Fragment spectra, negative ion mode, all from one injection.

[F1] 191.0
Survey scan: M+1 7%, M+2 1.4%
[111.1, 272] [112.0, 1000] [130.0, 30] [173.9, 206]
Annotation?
Composition C6H7O7-; not identified further. This scan alone may not settle the call. Eluted at 9.7 min. Collision energy 35.

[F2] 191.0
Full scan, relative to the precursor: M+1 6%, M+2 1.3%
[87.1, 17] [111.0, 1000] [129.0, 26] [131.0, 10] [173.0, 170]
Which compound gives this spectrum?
Best ion formula, uncertain: C6H7O7-. This scan alone may not settle the call. Eluted at 9.7 min. Collision energy 35.

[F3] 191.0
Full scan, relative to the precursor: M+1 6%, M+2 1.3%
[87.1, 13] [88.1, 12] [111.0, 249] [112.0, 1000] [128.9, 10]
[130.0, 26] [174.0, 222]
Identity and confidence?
Composition C6H7O7-; not identified further. This scan alone may not settle the call. Eluted at 9.7 min. Collision energy 35.

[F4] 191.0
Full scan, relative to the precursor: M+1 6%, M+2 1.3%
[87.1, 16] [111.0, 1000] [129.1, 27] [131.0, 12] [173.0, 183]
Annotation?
Best ion formula, uncertain: C6H7O7-. This scan alone may not settle the call. Eluted at 9.7 min. Collision energy 35.

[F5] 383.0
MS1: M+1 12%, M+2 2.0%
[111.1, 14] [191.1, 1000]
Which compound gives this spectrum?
Best ion formula, uncertain: C12H15O14-. This ion alone may not settle the call. Eluted at 9.7 min. Collision energy 35.

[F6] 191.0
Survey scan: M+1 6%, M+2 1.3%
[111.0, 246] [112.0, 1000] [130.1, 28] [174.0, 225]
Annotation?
Best ion formula, uncertain: C6H7O7-. This scan alone may not settle the call. Eluted at 9.7 min. Collision energy 35.

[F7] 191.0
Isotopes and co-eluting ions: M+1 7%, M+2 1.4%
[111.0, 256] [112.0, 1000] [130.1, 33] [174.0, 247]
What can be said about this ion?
Best ion formula, uncertain: C6H7O7-. This scan alone may not settle the call. Eluted at 9.7 min. Collision energy 35.

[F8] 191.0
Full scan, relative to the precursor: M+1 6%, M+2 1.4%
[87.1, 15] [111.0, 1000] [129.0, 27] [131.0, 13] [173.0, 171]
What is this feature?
Reads as inorganic or metal-containing ion. (p = 0.65). Eluted at 9.8 min. Collision energy 35.

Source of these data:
Listed for the study as a whole: Jatropha curcas, blank sample
Mass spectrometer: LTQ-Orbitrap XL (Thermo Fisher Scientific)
Run details: isolate: KDRI2022_SE15_JC0004; organism: Jatropha curcas; tissue: fruit; dev stage: stage 4
Dataset: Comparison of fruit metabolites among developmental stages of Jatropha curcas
